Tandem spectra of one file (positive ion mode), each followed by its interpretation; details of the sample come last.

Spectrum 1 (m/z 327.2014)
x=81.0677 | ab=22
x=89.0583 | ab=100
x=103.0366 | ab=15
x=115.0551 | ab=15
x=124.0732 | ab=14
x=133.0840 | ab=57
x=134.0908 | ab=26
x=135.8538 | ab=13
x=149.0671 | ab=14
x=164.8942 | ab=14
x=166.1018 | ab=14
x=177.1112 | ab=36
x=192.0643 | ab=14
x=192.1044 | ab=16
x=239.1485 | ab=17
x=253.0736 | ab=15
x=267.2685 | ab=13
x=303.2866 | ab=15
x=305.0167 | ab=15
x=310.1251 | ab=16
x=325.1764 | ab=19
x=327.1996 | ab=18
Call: Tentative composition C14H31O8+. May be an in-source fragment. Some main peaks are unassigned, so the spectrum may be mixed. Retention 43 s.

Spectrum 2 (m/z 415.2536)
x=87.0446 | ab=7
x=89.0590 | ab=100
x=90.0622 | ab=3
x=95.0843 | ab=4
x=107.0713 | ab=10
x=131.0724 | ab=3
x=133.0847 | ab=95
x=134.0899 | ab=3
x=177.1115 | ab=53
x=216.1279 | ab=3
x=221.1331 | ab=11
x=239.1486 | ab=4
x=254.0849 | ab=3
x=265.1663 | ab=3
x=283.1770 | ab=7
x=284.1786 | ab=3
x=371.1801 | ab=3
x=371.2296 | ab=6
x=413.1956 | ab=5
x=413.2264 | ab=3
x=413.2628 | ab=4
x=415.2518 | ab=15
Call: [M+H]+ of C18H38O10, probably Nonaethylene glycol, OCCOCCOCCOCCOCCOCCOCCOCCOCCO. Class: Organooxygen compounds. A better scan would help confirm this. Retention 44 s.
Assigned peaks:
- 87.0446 C4H7O2+
- 89.0590 C4H9O2+ from *CCOCCO
- 133.0847 C6H13O3+ from *CCOCCOCCO
- 177.1115 C8H17O4+ from *CCOCCOCCOCCO
- 415.2518 C18H39O10+ (precursor)
Candidates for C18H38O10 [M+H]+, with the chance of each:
- Nonaethylene glycol, OCCOCCOCCOCCOCCOCCOCCOCCOCCO: 90%
- not listed: 10%

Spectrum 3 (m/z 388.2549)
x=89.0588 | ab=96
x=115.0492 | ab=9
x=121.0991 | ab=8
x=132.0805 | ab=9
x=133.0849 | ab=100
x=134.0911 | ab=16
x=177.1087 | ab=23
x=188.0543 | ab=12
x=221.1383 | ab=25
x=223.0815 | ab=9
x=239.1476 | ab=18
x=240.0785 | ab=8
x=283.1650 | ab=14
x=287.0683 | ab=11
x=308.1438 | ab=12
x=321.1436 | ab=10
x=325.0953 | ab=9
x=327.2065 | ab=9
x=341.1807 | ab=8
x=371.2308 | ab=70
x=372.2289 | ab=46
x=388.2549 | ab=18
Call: [M+NH4]+ of C16H34O9, probably Octaethylene glycol, OCCOCCOCCOCCOCCOCCOCCOCCO. A better scan would help confirm this. Retention 44 s.
Assigned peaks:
- 89.0588 C4H9O2+ from *CCOCCO
- 133.0849 C6H13O3+ from *CCOCCOCCO
- 188.0543 C7H10NO5+
- 239.1476 C10H23O6+ from *OCCOCCOCCOCCOCCO
- 388.2549 C16H38NO9+ (precursor)
Candidates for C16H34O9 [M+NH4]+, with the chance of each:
- Octaethylene glycol, OCCOCCOCCOCCOCCOCCOCCOCCO: 78%
- not listed: 22%

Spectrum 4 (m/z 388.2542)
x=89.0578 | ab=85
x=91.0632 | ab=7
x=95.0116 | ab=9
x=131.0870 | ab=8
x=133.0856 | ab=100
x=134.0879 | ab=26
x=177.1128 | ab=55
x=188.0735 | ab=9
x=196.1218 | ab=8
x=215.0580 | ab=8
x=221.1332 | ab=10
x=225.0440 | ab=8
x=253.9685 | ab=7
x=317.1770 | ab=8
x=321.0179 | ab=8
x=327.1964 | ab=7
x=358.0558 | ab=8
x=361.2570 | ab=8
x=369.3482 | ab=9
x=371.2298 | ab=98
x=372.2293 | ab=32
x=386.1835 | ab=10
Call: [M+NH4]+ of C16H34O9, probably Octaethylene glycol, OCCOCCOCCOCCOCCOCCOCCOCCO. Retention 45 s.

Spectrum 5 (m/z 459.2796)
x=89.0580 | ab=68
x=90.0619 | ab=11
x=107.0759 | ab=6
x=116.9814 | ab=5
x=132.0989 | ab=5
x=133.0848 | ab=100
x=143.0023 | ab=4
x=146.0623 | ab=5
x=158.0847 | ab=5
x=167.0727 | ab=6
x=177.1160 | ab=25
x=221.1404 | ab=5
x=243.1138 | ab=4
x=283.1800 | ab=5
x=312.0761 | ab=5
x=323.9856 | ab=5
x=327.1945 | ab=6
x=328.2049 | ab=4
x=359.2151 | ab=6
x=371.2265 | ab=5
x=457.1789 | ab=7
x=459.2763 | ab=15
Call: Tentatively decaethylene glycol, OCCOCCOCCOCCOCCOCCOCCOCCOCCOCCO (C20H42O11, [M+H]+). Retention 45 s.

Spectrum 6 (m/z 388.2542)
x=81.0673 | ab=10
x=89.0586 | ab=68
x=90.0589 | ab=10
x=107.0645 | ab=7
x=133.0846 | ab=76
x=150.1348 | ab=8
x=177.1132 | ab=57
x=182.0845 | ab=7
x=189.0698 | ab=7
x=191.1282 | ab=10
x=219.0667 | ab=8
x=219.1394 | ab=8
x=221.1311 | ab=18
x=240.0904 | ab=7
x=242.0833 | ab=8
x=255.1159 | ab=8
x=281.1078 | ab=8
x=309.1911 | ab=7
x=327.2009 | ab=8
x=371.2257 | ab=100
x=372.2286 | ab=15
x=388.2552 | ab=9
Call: Tentative composition C16H38NO9+. Retention 46 s.
Assigned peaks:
- 89.0586 C4H9O2+
- 133.0846 C6H13O3+
- 177.1132 C11H15NO+•
- 327.2009 C14H31O8+
- 371.2257 C16H35O9+
- 388.2552 C16H38NO9+ (precursor)

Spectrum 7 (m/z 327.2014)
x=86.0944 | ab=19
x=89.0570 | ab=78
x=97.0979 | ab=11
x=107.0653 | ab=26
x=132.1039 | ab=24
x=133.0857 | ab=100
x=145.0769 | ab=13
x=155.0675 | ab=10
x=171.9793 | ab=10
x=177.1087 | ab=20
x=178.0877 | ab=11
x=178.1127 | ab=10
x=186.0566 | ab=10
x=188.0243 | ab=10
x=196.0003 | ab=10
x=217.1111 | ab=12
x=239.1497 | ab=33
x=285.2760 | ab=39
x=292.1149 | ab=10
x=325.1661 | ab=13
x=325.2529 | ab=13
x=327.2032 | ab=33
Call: Tentative composition C14H31O8+. May be an in-source fragment. Some main peaks are unassigned, so the spectrum may be mixed. Retention 47 s.

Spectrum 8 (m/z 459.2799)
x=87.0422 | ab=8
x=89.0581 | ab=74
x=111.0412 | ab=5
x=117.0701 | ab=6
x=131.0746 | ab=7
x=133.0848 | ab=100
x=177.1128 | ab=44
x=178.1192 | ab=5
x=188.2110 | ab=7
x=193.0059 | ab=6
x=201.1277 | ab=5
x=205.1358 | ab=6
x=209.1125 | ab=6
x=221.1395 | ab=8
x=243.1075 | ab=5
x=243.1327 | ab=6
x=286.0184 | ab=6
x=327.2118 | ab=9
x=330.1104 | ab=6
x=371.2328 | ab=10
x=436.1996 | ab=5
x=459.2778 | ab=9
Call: The ion is C20H43O11+. May be an in-source fragment. Retention 47 s.

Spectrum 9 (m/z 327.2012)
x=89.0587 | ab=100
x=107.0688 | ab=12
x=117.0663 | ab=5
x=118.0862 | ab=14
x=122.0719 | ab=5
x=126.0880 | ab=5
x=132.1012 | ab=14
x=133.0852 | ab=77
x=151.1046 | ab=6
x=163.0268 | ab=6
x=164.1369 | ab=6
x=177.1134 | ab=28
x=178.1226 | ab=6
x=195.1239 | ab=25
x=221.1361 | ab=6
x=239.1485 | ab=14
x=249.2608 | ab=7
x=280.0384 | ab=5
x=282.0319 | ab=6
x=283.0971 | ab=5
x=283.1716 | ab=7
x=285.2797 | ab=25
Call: Tentative composition C14H31O8+. Class: Organooxygen compounds. May be an in-source fragment. Retention 47 s.
Assigned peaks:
- 89.0587 C4H9O2+
- 107.0688 C4H11O3+
- 133.0852 C6H13O3+
- 239.1485 C10H23O6+

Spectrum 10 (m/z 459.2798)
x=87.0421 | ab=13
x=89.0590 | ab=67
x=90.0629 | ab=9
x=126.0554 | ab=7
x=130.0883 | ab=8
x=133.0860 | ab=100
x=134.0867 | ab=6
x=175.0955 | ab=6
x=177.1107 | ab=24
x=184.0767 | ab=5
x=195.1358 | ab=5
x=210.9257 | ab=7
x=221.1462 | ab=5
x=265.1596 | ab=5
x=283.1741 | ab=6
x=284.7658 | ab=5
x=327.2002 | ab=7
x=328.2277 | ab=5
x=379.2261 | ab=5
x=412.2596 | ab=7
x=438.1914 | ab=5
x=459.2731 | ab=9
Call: [M+H]+ of C20H42O11, probably decaethylene glycol, OCCOCCOCCOCCOCCOCCOCCOCCOCCOCCO. Class: Organooxygen compounds. Retention 48 s.
Assigned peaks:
- 89.0590 C4H9O2+ from *CCOCCO
- 133.0860 C6H13O3+ from *CCOCCOCCO
- 175.0955 C8H15O4+
- 177.1107 C8H17O4+ from *CCOCCOCCOCCO
- 283.1741 C12H27O7+ from *OCCOCCOCCOCCOCCOCCO
- 327.2002 C14H31O8+ from *OCCOCCOCCOCCOCCOCCOCCO
- 459.2731 C20H43O11+ (precursor)
Candidates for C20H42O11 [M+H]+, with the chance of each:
- decaethylene glycol, OCCOCCOCCOCCOCCOCCOCCOCCOCCOCCO: 79%
- not listed: 21%

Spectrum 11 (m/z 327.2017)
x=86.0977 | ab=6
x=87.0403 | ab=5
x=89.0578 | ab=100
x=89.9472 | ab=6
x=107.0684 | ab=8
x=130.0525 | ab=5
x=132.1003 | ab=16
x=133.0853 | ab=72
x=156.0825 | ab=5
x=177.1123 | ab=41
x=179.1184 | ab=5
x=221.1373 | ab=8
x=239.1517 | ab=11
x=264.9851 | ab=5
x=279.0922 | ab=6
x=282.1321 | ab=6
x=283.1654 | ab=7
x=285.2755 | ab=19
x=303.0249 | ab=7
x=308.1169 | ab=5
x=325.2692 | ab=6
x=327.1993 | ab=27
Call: Tentative composition C14H31O8+. A better scan would help confirm this. Retention 48 s.

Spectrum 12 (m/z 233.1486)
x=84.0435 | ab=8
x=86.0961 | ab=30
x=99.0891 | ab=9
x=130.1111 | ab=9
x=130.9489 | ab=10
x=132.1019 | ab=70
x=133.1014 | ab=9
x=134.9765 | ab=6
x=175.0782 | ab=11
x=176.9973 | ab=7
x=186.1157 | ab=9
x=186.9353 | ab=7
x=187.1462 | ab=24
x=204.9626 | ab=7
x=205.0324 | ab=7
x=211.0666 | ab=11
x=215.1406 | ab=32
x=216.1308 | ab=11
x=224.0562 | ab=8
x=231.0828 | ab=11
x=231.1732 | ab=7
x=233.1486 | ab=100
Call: Small ions: 132.1019 C6H14NO2+, 86.0961 C5H12N+, 84.0435 C4H6NO+. Often a marker: 86.0961 (leucine or isoleucine immonium); isomers are possible. No confident formula. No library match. Retention 48 s.

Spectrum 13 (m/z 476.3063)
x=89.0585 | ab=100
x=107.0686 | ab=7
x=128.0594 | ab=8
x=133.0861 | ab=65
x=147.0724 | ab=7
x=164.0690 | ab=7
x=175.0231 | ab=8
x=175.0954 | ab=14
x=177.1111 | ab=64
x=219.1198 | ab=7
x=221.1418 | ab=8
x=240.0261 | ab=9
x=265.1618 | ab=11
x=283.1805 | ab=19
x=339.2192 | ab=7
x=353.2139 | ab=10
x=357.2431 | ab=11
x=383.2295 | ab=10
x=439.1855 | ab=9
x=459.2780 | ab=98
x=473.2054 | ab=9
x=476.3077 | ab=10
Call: [M+NH4]+ of C20H42O11, probably decaethylene glycol, OCCOCCOCCOCCOCCOCCOCCOCCOCCOCCO. Retention 48 s.
Assigned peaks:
- 89.0585 C4H9O2+ from *CCOCCO
- 133.0861 C6H13O3+ from *CCOCCOCCO
- 164.0690 C9H10NO2+
- 175.0231 C6H7O6+
- 175.0954 C8H15O4+
- 177.1111 C8H17O4+ from *CCOCCOCCOCCO
- 459.2780 C20H43O11+
- 476.3077 C20H46NO11+ (precursor)
Candidates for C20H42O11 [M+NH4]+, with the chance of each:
- decaethylene glycol, OCCOCCOCCOCCOCCOCCOCCOCCOCCOCCO: 83%
- not listed: 17%

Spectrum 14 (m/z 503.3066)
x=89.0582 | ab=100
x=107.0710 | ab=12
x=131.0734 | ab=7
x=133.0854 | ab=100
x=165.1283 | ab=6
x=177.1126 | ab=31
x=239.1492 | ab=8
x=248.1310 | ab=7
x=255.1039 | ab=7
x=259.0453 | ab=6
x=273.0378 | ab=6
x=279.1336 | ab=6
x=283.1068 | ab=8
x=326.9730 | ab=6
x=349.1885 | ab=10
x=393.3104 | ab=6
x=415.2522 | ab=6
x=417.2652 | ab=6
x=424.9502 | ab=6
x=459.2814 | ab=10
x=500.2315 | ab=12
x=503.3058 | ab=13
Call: The ion is C22H47O12+. Retention 49 s.

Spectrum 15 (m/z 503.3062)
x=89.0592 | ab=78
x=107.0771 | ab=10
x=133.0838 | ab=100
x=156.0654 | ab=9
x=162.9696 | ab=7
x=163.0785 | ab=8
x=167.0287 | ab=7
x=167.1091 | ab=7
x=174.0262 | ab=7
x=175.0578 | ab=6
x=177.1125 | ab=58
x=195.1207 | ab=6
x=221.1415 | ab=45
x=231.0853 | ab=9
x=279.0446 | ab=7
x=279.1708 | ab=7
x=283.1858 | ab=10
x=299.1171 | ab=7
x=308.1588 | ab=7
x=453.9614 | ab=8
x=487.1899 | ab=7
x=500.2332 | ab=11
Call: The ion is C22H47O12+. Some main peaks are unassigned, so the spectrum may be mixed. Retention 49 s.

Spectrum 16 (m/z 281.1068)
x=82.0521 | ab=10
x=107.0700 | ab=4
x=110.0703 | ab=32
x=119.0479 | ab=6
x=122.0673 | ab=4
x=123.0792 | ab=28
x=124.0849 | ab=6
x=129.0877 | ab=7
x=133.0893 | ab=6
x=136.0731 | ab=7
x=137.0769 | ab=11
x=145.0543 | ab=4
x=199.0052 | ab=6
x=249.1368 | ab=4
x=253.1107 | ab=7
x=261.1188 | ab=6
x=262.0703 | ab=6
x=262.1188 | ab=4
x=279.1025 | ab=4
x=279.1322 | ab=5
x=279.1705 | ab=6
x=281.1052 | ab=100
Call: Precursor loses CO to 253.1107. Small ions: 110.0703 C5H8N3+, 107.0700 C4H11O3+. Often a marker: 110.0703 (histidine immonium); isomers are possible. No confident formula. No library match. Retention 50 s.

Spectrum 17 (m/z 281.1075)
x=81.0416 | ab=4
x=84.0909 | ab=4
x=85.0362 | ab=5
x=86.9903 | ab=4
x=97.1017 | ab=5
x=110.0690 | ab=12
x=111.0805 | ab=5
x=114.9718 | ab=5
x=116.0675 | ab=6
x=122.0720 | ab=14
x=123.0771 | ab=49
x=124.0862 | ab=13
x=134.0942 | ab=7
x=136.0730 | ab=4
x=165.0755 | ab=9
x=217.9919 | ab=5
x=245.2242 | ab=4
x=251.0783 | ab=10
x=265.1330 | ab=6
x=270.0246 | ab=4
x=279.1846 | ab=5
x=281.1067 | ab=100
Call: Small ions: 124.0862 C6H10N3+. No confident formula. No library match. Retention 51 s.

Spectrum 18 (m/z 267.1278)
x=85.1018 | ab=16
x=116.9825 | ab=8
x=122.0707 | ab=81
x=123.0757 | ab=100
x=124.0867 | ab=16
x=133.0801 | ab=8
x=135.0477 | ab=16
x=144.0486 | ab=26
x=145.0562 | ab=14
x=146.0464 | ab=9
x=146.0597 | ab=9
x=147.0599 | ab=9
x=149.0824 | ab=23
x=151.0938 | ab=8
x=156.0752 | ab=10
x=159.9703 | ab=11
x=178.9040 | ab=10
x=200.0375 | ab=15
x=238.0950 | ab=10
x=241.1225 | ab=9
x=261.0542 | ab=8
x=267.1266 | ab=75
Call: Small ions: 124.0867 C6H10N3+, 122.0707 C6H8N3+. No confident formula. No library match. Retention 55 s.

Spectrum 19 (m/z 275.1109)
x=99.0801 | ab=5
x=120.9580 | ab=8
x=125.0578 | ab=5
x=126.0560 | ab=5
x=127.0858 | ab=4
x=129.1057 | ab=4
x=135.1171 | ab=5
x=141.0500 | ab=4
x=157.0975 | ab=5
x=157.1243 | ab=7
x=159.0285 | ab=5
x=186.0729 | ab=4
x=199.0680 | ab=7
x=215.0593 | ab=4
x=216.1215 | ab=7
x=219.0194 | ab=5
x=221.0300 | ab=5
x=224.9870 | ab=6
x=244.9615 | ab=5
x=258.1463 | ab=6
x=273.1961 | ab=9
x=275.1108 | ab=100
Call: Small ions: 127.0858 C6H11N2O+, 99.0801 C6H11O+. No confident formula. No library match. Retention 56 s.

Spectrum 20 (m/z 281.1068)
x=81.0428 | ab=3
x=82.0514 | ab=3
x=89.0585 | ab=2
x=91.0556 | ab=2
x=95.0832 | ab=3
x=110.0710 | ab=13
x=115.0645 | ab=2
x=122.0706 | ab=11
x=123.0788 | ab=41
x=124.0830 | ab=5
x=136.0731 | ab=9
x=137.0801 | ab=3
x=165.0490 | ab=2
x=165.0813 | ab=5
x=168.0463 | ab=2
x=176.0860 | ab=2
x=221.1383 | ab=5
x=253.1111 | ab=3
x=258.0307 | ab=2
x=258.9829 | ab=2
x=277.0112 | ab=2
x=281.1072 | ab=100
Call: Small ions: 122.0706 C6H8N3+, 110.0710 C5H8N3+. Often a marker: 110.0710 (histidine immonium); isomers are possible. Candidate ion formulas, none certain: C12H17N4O2S+ (score 0.40, explains 62%). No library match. Retention 61 s.

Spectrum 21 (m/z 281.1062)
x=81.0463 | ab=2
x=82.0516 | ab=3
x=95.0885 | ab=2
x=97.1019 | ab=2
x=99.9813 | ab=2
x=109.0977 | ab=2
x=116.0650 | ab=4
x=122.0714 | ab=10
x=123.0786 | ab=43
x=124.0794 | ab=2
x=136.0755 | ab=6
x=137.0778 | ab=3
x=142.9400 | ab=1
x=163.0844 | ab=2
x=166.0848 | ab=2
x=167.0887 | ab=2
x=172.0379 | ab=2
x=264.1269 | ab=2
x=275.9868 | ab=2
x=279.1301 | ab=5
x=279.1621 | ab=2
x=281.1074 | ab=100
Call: Small ions: 136.0755 C8H10NO+. Candidate ion formulas, none certain: C12H17N4O2S+ (score 0.17, explains 45%). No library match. Retention 61 s.

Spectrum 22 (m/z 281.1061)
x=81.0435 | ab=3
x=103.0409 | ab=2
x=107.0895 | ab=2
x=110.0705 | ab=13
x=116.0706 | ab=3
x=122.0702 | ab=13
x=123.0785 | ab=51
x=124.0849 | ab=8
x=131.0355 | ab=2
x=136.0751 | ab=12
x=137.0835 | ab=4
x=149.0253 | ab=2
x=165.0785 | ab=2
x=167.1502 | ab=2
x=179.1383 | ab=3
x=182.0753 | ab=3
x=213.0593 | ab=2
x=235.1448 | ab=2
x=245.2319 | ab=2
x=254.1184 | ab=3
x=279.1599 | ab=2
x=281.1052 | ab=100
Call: Small ions: 136.0751 C8H10NO+, 122.0702 C6H8N3+, 116.0706 C5H10NO2+, 110.0705 C5H8N3+. Often a marker: 136.0751 (tyrosine immonium), 110.0705 (histidine immonium); isomers are possible. Candidate ion formulas, none certain: C12H17N4O2S+ (score 0.27, explains 63%). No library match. Retention 62 s.

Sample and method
Sample origin: Homo sapiens
MS platform: maXis
Sample metadata: material: feces (swab extract); extract: 90% ethanol-water
Data set: AMG Veg 500 09222016
